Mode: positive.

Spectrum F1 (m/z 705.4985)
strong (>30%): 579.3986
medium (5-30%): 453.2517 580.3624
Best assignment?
Ion formula probably C45H70O4P+. This scan alone may not settle the call. RT 3907 s.

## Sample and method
Species: Homo sapiens
MS platform: LTQ Orbitrap Velos
Study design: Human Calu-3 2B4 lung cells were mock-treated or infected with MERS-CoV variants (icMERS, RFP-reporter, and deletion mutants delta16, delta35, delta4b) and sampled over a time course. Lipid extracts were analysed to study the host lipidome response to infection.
Material: Calu-3 2B4 cells
Time: 3 hours
Treatment: MERS-CoV expressing RFP infection
Method: lipidomics, positive mode
Title: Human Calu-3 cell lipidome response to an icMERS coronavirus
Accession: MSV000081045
